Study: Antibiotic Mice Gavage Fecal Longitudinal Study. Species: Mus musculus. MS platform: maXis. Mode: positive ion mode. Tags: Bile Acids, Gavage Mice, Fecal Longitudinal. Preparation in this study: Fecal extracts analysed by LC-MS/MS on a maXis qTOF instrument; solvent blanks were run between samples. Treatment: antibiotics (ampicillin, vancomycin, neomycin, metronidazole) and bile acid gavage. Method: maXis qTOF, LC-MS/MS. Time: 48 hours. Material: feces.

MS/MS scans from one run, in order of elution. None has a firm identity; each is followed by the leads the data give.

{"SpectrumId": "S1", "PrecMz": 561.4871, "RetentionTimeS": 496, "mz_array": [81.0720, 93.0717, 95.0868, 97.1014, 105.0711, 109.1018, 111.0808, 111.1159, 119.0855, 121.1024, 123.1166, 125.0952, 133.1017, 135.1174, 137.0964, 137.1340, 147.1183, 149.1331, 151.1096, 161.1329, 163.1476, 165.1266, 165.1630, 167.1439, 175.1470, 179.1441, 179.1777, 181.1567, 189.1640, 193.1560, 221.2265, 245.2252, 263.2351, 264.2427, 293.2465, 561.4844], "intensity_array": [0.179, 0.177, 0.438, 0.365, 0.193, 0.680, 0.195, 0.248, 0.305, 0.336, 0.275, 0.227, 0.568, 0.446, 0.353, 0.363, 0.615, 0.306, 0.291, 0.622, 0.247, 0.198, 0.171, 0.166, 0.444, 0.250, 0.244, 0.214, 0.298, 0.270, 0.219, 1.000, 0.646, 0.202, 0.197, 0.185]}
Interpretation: Composition C36H65O4+; not identified further. This scan alone may not settle the call. (p = 0.98).
Annotated peaks: 97.1014 C7H13+ | 109.1018 C8H13+ | 111.0808 C7H11O+ | 111.1159 C8H15+ | 119.0855 C9H11+ | 123.1166 C9H15+ | 125.0952 C8H13O+ | 133.1017 C10H13+ | 135.1174 C10H15+ | 137.0964 C9H13O+ | 149.1331 C11H17+ | 161.1329 C12H17+ | 163.1476 C12H19+ | 165.1266 C11H17O+ | 165.1630 C12H21+ | 175.1470 C13H19+ | 189.1640 C14H21+ | 221.2265 C16H29+ | 245.2252 C18H29+ | 293.2465 C19H33O2+ | 561.4844 C36H65O4+ (precursor)

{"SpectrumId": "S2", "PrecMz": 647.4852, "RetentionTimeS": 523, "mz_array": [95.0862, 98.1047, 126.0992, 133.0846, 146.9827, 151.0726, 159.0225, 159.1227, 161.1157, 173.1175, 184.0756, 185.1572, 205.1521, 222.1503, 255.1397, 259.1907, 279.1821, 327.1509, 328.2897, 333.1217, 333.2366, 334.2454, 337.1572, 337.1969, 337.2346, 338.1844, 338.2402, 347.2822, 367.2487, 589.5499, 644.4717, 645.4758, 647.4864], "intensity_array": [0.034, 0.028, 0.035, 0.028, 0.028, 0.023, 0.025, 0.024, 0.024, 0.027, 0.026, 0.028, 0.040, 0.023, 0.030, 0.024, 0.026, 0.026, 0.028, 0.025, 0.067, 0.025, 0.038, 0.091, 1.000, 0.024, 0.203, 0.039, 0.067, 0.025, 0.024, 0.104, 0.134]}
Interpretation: C37H68NaO7+; most likely C37H68O7 as [M+Na]+. No structure assigned. This ion alone may not settle the call. (p = 0.71).
Annotated peaks: 337.1969 C17H30NaO5+ | 337.2346 C18H34NaO4+ | 367.2487 C21H35O5+ | 647.4864 C37H68NaO7+ (precursor)

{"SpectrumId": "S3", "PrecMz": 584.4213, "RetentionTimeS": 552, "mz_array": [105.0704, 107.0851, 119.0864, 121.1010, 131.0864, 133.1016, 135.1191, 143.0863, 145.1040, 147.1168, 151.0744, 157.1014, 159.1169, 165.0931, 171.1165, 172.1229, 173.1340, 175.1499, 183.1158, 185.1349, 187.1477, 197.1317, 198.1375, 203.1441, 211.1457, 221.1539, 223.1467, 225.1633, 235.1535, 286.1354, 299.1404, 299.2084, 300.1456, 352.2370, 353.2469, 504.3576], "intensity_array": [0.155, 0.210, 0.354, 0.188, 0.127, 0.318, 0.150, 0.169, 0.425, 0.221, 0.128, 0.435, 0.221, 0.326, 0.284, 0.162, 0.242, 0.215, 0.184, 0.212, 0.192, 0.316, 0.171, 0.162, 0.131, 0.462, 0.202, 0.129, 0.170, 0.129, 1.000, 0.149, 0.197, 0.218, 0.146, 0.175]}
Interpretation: Fragments with one fitting formula: 171.1165 C13H15+, 159.1169 C12H15+, 157.1014 C12H13+, 147.1168 C11H15+, 133.1016 C10H13+, 121.1010 C9H13+, 107.0851 C8H11+, 105.0704 C8H9+.

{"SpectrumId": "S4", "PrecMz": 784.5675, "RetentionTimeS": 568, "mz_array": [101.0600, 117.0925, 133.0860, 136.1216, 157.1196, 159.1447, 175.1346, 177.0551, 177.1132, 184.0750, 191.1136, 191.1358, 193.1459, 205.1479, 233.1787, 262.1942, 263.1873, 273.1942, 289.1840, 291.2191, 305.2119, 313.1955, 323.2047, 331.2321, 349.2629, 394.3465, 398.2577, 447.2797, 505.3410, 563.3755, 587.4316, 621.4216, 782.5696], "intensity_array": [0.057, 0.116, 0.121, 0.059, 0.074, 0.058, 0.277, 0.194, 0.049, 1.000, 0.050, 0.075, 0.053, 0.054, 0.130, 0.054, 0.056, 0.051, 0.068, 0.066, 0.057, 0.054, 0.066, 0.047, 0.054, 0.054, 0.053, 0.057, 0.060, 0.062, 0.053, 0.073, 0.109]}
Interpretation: Fragments with one fitting formula: 133.0860 C6H13O3+, 101.0600 C5H9O2+.

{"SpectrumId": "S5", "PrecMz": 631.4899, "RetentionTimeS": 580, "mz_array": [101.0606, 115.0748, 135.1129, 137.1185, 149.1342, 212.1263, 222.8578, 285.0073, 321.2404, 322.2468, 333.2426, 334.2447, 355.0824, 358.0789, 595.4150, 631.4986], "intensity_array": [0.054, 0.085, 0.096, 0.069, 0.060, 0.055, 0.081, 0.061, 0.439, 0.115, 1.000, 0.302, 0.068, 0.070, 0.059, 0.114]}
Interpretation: Fragments with one fitting formula: 135.1129 C5H15N2O2+, 115.0748 C6H11O2+.

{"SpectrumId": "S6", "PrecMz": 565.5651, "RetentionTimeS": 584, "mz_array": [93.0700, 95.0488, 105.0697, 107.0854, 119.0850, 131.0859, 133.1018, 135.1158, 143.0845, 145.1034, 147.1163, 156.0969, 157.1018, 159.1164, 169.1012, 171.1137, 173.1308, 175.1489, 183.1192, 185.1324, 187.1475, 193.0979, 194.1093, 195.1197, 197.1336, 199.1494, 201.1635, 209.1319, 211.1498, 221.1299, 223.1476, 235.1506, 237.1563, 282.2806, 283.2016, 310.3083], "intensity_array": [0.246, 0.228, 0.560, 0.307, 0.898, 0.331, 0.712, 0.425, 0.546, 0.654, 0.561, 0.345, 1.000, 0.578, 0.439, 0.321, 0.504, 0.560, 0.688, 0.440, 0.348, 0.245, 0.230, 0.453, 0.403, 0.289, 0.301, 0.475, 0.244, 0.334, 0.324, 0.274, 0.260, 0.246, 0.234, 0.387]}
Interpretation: Ion formula probably C36H73N2O2+. This scan alone may not settle the call.

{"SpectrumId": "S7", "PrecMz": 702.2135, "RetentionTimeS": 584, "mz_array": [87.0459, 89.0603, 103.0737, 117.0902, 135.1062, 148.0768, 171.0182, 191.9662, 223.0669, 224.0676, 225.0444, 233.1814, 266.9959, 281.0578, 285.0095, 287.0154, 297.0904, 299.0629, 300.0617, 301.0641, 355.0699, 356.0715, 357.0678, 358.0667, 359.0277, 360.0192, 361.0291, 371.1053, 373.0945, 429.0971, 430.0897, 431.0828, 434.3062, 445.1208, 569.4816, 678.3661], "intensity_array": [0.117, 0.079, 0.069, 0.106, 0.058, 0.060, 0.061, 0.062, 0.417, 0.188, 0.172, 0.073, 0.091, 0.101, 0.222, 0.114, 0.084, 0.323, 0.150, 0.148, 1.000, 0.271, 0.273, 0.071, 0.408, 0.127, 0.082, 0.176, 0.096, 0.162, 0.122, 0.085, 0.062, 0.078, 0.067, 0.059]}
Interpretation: Likely siloxane background ion. This scan alone may not settle the call. (p = 0.93)

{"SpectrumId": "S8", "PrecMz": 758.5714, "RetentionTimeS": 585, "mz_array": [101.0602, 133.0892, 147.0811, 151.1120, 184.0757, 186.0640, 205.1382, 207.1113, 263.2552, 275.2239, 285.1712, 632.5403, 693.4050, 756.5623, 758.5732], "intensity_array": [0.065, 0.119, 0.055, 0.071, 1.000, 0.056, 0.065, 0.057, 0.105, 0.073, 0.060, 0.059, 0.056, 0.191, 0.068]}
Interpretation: Ion formula probably C42H81NO8P+. This scan alone may not settle the call. (p = 0.72).
Annotated peaks: 101.0602 C5H9O2+ | 133.0892 C9H11N+• | 147.0811 C10H11O+ | 151.1120 C10H15O+ | 184.0757 C12H10NO+ | 758.5732 C42H81NO8P+ (precursor)

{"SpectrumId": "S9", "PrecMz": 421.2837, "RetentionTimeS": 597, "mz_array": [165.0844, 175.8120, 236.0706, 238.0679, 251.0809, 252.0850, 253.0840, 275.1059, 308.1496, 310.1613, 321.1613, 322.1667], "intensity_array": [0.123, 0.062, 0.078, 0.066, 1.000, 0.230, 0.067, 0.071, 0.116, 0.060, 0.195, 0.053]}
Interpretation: C27H37N2O2+; most likely C27H36N2O2 as [M+H]+. No structure assigned. This scan alone may not settle the call. (p = 0.71).
Ranked candidates for C27H36N2O2 [M+H]+: 1-(2-ethylhexylamino)-4-(pentylamino)anthracene-9,10-dione, CCCCCNc1ccc(NCC(CC)CCCC)c2c1C(=O)c1ccccc1C2=O, p=0.08 | CCCCCCCCNc1ccc(NCCCCC)c2c1C(=O)c1ccccc1C2=O (in silico), p=0.06 | other, p=0.86
Annotated peaks: 236.0706 C15H10NO2+ | 251.0809 C15H11N2O2+

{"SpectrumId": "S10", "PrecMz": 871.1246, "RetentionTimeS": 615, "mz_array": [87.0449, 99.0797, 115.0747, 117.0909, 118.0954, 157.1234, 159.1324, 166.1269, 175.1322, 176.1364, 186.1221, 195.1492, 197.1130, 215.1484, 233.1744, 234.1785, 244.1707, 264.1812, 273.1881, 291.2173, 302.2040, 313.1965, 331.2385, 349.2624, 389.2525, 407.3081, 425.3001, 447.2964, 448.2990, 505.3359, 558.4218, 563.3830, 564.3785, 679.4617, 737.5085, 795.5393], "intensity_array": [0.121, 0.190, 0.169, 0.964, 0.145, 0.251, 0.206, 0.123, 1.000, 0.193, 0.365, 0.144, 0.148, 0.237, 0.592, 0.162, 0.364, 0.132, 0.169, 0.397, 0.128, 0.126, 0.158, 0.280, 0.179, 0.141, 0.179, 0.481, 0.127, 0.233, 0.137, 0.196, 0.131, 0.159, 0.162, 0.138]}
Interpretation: Fragments with one fitting formula: 117.0909 C6H13O2+.

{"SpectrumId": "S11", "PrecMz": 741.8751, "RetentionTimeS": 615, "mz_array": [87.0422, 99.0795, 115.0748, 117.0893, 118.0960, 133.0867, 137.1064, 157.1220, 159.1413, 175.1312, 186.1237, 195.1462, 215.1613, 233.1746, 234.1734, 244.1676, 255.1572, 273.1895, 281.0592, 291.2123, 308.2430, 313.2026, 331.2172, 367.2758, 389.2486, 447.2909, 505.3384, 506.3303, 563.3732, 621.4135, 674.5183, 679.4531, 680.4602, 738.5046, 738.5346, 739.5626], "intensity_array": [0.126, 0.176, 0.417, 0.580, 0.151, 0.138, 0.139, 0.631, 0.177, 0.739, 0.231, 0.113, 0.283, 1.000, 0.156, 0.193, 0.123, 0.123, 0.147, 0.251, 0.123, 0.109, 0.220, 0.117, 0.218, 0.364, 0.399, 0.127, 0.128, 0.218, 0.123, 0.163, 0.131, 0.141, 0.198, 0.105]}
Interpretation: Fragments with one fitting formula: 157.1220 C9H17O2+, 137.1064 C8H13N2+.

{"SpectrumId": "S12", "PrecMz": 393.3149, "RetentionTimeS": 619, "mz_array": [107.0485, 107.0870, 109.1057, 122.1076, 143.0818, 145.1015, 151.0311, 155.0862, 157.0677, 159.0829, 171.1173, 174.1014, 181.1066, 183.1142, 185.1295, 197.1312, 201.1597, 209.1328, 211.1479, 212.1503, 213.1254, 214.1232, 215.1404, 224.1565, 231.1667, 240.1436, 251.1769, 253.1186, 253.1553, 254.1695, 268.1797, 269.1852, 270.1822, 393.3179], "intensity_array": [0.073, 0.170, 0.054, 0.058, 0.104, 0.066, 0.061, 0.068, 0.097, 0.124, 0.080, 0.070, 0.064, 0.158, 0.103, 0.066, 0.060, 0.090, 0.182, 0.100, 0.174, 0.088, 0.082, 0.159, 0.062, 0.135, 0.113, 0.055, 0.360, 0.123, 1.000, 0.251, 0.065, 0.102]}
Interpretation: Ion formula probably C28H41O+. This scan alone may not settle the call.

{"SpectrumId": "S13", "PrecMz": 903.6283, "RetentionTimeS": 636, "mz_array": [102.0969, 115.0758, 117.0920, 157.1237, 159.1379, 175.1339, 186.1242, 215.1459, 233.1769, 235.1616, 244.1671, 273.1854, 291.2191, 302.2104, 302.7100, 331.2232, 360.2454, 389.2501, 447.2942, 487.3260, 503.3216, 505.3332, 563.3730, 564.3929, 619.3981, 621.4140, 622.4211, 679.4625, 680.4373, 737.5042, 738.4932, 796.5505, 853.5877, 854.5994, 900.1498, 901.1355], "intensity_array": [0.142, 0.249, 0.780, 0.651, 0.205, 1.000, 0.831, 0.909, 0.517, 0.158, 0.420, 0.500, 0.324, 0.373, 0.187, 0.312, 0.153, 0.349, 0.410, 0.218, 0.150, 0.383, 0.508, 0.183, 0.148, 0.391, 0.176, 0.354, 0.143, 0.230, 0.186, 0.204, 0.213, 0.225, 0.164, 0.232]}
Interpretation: Fragments with one fitting formula: 159.1379 C9H19O2+.

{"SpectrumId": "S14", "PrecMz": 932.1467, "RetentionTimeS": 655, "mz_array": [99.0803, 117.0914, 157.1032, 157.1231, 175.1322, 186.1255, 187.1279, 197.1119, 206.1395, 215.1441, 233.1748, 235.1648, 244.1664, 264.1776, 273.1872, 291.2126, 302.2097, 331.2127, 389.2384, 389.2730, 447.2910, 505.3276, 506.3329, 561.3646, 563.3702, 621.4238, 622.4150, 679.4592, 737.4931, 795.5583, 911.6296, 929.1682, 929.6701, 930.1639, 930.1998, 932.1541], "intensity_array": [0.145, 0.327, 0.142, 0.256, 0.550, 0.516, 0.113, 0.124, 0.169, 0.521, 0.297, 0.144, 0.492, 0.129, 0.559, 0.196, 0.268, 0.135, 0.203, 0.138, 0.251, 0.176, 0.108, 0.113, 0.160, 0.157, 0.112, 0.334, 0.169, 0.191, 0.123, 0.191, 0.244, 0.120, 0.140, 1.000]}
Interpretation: Fragments with one fitting formula: 117.0914 C6H13O2+, 99.0803 C6H11O+.

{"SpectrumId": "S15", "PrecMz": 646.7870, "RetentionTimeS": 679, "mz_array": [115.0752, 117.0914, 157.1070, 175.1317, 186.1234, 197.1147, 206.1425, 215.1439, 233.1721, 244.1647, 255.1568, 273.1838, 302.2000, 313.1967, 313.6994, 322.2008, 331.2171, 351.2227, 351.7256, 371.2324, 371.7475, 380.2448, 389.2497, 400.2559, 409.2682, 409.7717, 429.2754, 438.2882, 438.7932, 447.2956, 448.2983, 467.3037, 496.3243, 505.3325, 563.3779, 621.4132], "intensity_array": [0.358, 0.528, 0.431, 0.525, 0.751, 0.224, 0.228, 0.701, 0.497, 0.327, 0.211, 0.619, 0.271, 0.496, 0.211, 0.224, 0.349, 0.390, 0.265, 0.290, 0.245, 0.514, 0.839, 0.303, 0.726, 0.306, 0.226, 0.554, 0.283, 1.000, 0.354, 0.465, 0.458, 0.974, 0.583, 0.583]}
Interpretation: Fragments with one fitting formula: 117.0914 C6H13O2+, 115.0752 C6H11O2+.

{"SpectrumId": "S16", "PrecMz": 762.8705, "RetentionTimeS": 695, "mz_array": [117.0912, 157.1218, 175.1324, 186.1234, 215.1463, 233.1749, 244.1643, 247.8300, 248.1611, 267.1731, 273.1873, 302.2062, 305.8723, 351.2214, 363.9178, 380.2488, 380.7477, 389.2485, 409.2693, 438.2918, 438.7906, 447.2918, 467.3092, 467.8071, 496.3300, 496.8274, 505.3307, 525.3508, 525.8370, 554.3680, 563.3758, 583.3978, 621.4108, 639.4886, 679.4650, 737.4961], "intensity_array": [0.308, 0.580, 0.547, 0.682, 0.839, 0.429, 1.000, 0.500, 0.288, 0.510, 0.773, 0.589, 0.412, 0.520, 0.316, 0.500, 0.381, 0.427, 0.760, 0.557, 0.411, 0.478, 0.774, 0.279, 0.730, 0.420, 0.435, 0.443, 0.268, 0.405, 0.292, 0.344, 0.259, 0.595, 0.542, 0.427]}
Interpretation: Fragments with one fitting formula: 157.1218 C9H17O2+, 117.0912 C6H13O2+.

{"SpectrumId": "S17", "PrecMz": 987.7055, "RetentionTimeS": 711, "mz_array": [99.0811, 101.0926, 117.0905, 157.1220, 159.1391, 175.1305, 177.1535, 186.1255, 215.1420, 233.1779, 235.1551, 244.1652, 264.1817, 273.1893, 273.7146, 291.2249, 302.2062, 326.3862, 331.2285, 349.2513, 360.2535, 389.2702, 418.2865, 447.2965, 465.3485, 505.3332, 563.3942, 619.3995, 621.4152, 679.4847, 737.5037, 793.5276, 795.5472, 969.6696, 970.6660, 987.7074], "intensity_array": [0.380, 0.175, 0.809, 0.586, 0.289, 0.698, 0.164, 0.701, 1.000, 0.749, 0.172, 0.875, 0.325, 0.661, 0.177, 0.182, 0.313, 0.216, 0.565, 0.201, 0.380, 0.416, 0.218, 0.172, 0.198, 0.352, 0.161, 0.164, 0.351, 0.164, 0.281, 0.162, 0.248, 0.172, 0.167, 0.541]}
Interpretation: Fragments with one fitting formula: 157.1220 C9H17O2+, 117.0905 C6H13O2+.

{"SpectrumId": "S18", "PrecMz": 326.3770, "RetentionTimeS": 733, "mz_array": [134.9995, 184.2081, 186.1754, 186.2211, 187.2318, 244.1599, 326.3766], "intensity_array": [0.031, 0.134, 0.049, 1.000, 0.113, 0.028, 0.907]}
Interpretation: Tentatively Didecyl-dimethylammonium, CCCCCCCCCC[N+](C)(C)CCCCCCCCCC or a related isomer (C22H48N, [M]+). (p = 0.66).
Ranked candidates for C22H48N [M]+: Didecyl-dimethylammonium, CCCCCCCCCC[N+](C)(C)CCCCCCCCCC, p=0.49 | other, p=0.51
Annotated peaks: 186.2211 C12H28N+ | 326.3766 C22H48N+ (precursor)
